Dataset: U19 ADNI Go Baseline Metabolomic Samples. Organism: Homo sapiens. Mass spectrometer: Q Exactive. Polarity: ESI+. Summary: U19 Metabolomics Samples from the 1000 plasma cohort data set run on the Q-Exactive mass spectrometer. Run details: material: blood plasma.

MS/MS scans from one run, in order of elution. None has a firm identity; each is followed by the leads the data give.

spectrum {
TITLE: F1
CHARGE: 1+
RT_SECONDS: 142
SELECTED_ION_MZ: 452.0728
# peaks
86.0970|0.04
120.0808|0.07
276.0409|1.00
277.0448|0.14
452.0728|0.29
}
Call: Losses from the precursor: C6H8O6 to 276.0409. [M+Na]+ of C16H19N3O9S, probably Cc1cc(N(C2OC(C(=O)O)C(O)C(O)C2O)S(=O)(=O)c2ccc(N)cc2)no1. (p = 0.71).
Structure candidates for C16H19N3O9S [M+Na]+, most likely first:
0.71 Cc1cc(N(C2OC(C(=O)O)C(O)C(O)C2O)S(=O)(=O)c2ccc(N)cc2)no1
0.29 other

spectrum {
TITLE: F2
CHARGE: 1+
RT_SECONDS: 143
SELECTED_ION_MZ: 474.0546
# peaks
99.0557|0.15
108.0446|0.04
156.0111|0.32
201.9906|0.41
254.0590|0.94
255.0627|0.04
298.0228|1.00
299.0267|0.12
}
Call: Losses from the precursor: C6H8O6 to 298.0228. Low-mass fragments fit 99.0557 C4H7N2O+.

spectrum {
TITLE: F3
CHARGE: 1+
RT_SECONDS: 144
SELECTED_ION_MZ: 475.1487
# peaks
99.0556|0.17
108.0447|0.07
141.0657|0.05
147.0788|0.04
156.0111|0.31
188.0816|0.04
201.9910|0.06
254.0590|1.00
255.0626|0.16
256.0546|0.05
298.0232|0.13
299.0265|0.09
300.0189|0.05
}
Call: Low-mass fragments fit 108.0447 C6H6NO+, 99.0556 C4H7N2O+.

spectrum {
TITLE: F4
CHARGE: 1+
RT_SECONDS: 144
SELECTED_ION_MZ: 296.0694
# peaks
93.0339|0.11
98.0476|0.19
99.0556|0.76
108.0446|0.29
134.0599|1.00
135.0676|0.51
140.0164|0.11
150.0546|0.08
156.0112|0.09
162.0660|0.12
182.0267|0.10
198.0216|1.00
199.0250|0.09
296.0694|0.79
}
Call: [M+H]+ of C12H13N3O4S; best candidate, uncertain: Acetyl-sulfamethoxazole, CC(=O)Nc1ccc(S(=O)(=O)Nc2cc(C)on2)cc1. Class: Benzene and substituted derivatives. (p = 0.65).
Structure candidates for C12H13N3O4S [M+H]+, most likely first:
0.65 Acetyl-sulfamethoxazole, CC(=O)Nc1ccc(S(=O)(=O)Nc2cc(C)on2)cc1
0.03 CC(=O)Nc1ccc(S(=O)(=O)Nc2ncc(C)o2)cc1 (in silico)
0.32 other

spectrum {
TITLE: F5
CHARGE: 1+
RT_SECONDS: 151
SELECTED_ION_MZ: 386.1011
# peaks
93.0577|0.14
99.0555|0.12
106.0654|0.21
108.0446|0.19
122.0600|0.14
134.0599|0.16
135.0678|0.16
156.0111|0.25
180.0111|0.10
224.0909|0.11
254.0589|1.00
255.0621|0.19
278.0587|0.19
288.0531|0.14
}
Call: Losses from the precursor: C5H8O4 to 254.0589. Best ion formula, uncertain: C15H20N3O7S+. (p = 0.58).
Structure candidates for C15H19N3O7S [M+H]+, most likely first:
0.13 Cc1cc(N(C2OCC(O)C(O)C2O)S(=O)(=O)c2ccc(N)cc2)no1 (in silico)
0.87 other

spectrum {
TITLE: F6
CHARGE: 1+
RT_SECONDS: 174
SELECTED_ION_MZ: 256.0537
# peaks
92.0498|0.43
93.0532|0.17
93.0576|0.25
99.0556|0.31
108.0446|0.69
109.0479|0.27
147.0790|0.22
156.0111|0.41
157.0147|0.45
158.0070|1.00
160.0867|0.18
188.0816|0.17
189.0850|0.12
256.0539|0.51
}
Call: Low-mass fragments fit 99.0556 C4H7N2O+, 92.0498 C6H6N+.

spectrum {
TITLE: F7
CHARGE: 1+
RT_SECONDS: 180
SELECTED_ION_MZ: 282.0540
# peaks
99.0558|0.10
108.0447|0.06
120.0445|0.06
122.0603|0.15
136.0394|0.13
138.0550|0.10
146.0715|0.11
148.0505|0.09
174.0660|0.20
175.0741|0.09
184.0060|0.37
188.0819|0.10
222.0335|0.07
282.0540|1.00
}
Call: Losses from the precursor: C2H4O2 to 222.0335. [M+H]+ of C11H11N3O4S, probably N-[4-[(5-methyl-1,2-oxazol-3-yl)sulfamoyl]phenyl]formamide, Cc1cc(NS(=O)(=O)c2ccc(NC=O)cc2)no1. Class: Benzene and substituted derivatives. (p = 0.73).
Structure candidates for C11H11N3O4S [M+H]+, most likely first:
0.73 N-[4-[(5-methyl-1,2-oxazol-3-yl)sulfamoyl]phenyl]formamide, Cc1cc(NS(=O)(=O)c2ccc(NC=O)cc2)no1
0.27 other

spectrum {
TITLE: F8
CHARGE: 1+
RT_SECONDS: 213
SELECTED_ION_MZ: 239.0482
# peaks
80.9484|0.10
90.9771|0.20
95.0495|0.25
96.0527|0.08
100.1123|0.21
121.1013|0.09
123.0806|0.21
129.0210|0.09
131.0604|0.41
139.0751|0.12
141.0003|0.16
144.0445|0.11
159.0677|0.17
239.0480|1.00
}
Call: Low-mass fragments fit 131.0604 C8H7N2+, 123.0806 C8H11O+, 95.0495 C6H7O+. Ranked ion formulas (unconfirmed): C10H11N2O3S+, score 0.74. If right, neutral C10H10N2O3S, [M+H]+.

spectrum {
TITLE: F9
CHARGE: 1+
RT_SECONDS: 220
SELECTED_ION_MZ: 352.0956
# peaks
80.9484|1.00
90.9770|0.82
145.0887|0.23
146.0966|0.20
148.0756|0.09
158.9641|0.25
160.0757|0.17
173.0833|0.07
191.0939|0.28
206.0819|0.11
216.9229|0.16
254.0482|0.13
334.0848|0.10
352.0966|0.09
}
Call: Losses from the precursor: H2O to 334.0848. Low-mass fragments fit 146.0966 C10H12N+.
